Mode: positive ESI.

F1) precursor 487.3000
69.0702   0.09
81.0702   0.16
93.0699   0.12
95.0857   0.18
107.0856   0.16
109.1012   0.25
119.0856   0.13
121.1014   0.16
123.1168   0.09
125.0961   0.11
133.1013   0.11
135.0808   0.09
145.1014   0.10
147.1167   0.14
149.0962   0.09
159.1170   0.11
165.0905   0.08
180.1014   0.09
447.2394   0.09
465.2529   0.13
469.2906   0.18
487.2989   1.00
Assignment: Precursor loses H2O to 469.2906. Fragments with one fitting formula: 159.1170 C12H15+, 147.1167 C11H15+, 145.1014 C11H13+, 133.1013 C10H13+, 123.1168 C9H15+, 121.1014 C9H13+, 119.0856 C9H11+, 109.1012 C8H13+, 107.0856 C8H11+, 95.0857 C7H11+, 93.0699 C7H9+, 81.0702 C6H9+, 69.0702 C5H9+. Ranked ion formulas (unconfirmed): C24H43N2O8+, score 0.49. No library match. Retention time: 4.3 min.

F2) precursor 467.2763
81.0701   0.08 = C6H9+
93.0700   0.05 = C7H9+
95.0855   0.09 = C7H11+
107.0855   0.06 = C8H11+
109.1013   0.08 = C8H13+
119.0854   0.05 = C9H11+
121.1015   0.05 = C9H13+
133.1014   0.05 = C10H13+
135.1167   0.04 = C10H15+
145.1011   0.05 = C11H13+
147.1174   0.05 = C11H15+
159.1170   0.06 = C12H15+
161.1327   0.04 = C12H17+
171.1169   0.03 = C13H15+
173.1326   0.04 = C13H17+
355.2635   0.05 = C24H35O2+
379.2984   0.06
395.2935   0.05
397.3105   0.11
413.3086   0.06
415.3219   0.11
467.2767   1.00 = C27H40NaO5+ (precursor)
Assignment: Best ion formula, uncertain: C27H40NaO5+. This ion alone may not settle the call. Retention time: 4.3 min.

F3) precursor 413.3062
69.0702   0.34 = C5H9+
81.0701   0.50 = C6H9+
93.0699   0.29 = C7H9+
95.0857   0.54 = C7H11+
105.0701   0.22 = C8H9+
107.0857   0.41 = C8H11+
109.1013   0.47 = C8H13+
119.0856   0.23 = C9H11+
121.1013   0.41 = C9H13+
133.1015   0.33 = C10H13+
135.1171   0.23 = C10H15+
145.1013   0.34 = C11H13+
147.1166   0.44 = C11H15+
157.1014   0.24 = C12H13+
159.1168   0.38 = C12H15+
161.1327   0.25 = C12H17+
173.1328   0.23 = C13H17+
355.2632   0.22 = C24H35O2+
371.1828   0.20
373.1981   1.00
395.2942   0.46 = C27H39O2+
413.3075   0.86 = C27H41O3+ (precursor)
Assignment: Ion formula C27H41O3+; adduct and structure open. Likely class: Steroids and steroid derivatives. Retention time: 4.3 min.

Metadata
Sample origin: Rattus norvegicus
Mass spectrometer: Q Exactive
Study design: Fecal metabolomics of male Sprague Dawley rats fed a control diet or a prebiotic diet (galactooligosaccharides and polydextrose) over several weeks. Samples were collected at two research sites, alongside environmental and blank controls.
Material: feces
Title: ONR RatStudy
